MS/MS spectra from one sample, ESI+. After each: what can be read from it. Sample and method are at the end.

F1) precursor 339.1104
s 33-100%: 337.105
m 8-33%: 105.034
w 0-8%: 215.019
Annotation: [M+Na]+ of C18H18O5; best candidate, uncertain: Diethylene glycol dibenzoate, O=C(OCCOCCOC(=O)c1ccccc1)c1ccccc1. The selected precursor is its M+2 isotope peak. It comes off at 0.2 min.

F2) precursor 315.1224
s 33-100%: 149.060 [C9H9O2+]
m 8-33%: 105.034 [C7H5O+]	150.062
w 0-8%: 95.049	106.037	149.021
Annotation: [M+H]+ of C18H18O5; best candidate, uncertain: Diethylene glycol dibenzoate, O=C(OCCOCCOC(=O)c1ccccc1)c1ccccc1. It comes off at 0.0 min.
Candidates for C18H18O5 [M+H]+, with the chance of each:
0.56 Diethylene glycol dibenzoate, O=C(OCCOCCOC(=O)c1ccccc1)c1ccccc1
0.44 none of these

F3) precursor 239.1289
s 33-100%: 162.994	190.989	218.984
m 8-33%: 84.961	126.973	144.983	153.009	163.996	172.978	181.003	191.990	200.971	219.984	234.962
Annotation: Tentative composition C13H19O4+. A better scan would help confirm this. Much of the strong signal is not assigned to this ion. It comes off at 0.2 min.

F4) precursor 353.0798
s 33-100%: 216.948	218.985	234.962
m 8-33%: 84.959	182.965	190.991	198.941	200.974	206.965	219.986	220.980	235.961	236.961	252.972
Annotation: Tentative composition C15H23NaO2PS2+. A better scan would help confirm this. Much of the strong signal is not assigned to this ion. It comes off at 0.2 min.

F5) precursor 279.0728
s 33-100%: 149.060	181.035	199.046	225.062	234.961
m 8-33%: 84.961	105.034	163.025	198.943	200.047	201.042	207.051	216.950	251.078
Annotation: Reads as metal adduct ion. It comes off at 0.2 min.

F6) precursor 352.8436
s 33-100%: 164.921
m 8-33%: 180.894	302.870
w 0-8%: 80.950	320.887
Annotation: Reads as inorganic or metal-containing ion. It comes off at 0.3 min.

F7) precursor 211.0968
s 33-100%: 105.035 [C7H5O+ benzoyl]	149.058 [C9H9O2+ (C2H6O2 lost)]
m 8-33%: 95.050 [C6H7O+]
w 0-8%: 77.039 [C6H5+ phenyl]	106.037	150.061
Annotation: Likely 2-(2-Hydroxyethoxy)ethyl benzoate, O=C(OCCOCCO)c1ccccc1 (C11H14O4, [M+H]+). Likely class: Benzene and substituted derivatives. It comes off at 0.6 min.
Candidates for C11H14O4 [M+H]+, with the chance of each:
0.75 2-(2-Hydroxyethoxy)ethyl benzoate, O=C(OCCOCCO)c1ccccc1
0.25 none of these

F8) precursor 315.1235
s 33-100%: 105.035 [C7H5O+]	149.060 [C9H9O2+]
m 8-33%: 150.061
w 0-8%: 106.037	190.954
Annotation: [M+H]+ of C18H18O5; best candidate, uncertain: Diethylene glycol dibenzoate, O=C(OCCOCCOC(=O)c1ccccc1)c1ccccc1. It comes off at 0.6 min.
Candidates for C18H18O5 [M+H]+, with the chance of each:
0.56 Diethylene glycol dibenzoate, O=C(OCCOCCOC(=O)c1ccccc1)c1ccccc1
0.44 none of these

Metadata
MS platform: maXis
Method: C18 RP-UPLC maXis Impact positive mode
Run type: blank
Accession: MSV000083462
